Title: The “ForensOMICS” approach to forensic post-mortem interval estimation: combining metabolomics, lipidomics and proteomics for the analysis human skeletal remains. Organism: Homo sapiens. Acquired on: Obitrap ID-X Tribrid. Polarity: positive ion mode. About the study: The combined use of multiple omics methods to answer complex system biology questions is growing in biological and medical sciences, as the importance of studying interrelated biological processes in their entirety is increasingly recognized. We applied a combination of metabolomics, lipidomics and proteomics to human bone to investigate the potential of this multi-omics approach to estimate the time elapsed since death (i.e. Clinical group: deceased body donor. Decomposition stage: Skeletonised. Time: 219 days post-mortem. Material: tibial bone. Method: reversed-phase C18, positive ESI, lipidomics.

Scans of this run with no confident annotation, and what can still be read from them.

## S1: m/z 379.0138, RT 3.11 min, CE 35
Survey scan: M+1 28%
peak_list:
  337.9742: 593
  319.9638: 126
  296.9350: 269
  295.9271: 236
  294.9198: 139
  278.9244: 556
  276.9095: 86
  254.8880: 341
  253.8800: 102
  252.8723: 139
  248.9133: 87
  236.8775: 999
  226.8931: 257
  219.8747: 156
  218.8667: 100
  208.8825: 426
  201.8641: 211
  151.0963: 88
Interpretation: Reads as inorganic or metal-containing ion.

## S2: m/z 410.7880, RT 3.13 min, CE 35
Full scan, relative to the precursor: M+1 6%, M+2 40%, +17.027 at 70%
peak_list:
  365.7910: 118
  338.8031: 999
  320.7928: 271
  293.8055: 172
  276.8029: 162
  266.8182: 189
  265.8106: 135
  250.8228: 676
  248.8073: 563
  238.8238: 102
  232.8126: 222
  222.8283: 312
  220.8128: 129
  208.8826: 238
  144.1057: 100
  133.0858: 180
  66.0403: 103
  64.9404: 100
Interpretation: Reads as inorganic or metal-containing ion.

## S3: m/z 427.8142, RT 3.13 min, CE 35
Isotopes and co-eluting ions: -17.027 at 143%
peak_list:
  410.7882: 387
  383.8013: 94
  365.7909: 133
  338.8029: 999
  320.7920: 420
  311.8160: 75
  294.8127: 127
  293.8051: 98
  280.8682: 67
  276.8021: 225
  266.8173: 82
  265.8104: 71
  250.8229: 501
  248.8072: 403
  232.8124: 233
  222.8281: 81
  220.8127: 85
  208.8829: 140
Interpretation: Reads as inorganic or metal-containing ion.

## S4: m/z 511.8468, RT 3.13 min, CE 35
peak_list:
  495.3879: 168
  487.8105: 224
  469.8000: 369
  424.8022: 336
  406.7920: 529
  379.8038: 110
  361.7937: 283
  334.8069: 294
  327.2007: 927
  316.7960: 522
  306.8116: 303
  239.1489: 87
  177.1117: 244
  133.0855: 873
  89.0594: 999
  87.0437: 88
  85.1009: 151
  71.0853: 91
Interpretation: Precursor loses C3H6 to 469.8000. Small ions: 89.0594 C4H9O2+, 87.0437 C4H7O2+, 85.1009 C6H13+, 71.0853 C5H11+. Often a marker: 89.0594 (polyethylene glycol unit); isomers are possible. The spectrum may be mixed.

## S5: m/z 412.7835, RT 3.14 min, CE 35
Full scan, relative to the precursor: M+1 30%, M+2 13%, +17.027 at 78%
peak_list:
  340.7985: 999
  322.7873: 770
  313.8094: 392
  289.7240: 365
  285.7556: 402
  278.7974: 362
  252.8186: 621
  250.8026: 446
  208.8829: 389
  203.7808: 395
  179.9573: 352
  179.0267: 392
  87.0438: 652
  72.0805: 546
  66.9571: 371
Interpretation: Reads as inorganic or metal-containing ion.

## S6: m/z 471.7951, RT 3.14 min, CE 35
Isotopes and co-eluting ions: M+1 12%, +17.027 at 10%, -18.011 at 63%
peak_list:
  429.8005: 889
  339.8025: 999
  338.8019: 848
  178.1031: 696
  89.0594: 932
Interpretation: Reads as inorganic or metal-containing ion.

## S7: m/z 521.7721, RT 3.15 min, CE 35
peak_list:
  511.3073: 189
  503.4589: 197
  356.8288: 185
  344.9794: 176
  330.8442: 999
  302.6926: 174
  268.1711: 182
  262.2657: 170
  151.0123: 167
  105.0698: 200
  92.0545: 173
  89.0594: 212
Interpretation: Small ions: 105.0698 C8H9+, 89.0594 C4H9O2+. Often a marker: 89.0594 (polyethylene glycol unit); isomers are possible.

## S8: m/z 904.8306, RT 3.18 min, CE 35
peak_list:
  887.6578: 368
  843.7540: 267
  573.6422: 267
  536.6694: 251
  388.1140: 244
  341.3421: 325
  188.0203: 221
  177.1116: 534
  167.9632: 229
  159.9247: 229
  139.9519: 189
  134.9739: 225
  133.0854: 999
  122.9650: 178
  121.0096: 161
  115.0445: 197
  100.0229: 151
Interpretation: Ion C57H110NO6+, likely [M+NH4]+ of C57H106O6; structure open.
